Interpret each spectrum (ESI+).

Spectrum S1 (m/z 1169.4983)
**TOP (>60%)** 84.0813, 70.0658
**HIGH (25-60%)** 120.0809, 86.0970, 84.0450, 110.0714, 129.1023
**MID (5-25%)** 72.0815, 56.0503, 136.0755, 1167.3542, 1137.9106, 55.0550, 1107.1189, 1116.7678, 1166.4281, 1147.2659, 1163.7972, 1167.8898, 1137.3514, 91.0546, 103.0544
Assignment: Small ions: 129.1023 C6H13N2O+, 120.0809 C8H10N+, 110.0714 C5H8N3+, 103.0544 C8H7+, 91.0546 C7H7+, 86.0970 C5H12N+, 84.0813 C5H10N+, 84.0450 C4H6NO+, 72.0815 C4H10N+, 70.0658 C4H8N+. No formula scored well. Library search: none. Eluted at 5.9 min.

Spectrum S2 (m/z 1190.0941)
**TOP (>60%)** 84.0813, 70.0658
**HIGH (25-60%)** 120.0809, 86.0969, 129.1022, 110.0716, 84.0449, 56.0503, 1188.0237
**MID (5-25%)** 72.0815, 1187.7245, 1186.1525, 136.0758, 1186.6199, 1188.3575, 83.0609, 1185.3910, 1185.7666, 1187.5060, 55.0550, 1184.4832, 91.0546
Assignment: Small ions: 136.0758 C8H10NO+, 129.1022 C6H13N2O+, 120.0809 C8H10N+, 110.0716 C5H8N3+, 91.0546 C7H7+, 86.0969 C5H12N+, 84.0813 C5H10N+, 84.0449 C4H6NO+, 83.0609 C4H7N2+, 72.0815 C4H10N+, 70.0658 C4H8N+. No formula scored well. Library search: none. Eluted at 5.9 min.

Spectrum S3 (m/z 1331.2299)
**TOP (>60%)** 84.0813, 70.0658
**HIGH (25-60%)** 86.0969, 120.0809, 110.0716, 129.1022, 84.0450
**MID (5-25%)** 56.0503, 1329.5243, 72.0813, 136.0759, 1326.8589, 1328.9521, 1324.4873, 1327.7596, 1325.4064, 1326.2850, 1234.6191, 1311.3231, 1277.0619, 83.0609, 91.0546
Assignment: Small ions: 136.0759 C8H10NO+, 129.1022 C6H13N2O+, 120.0809 C8H10N+, 110.0716 C5H8N3+, 91.0546 C7H7+, 86.0969 C5H12N+, 84.0813 C5H10N+, 84.0450 C4H6NO+, 83.0609 C4H7N2+, 72.0813 C4H10N+, 70.0658 C4H8N+. No formula scored well. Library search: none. Eluted at 5.9 min.

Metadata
Organism or sample type: Homo sapiens
Study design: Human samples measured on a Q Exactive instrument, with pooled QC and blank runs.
Method: Q Exactive
Data set: data grenoble-08-06-2020-blabla
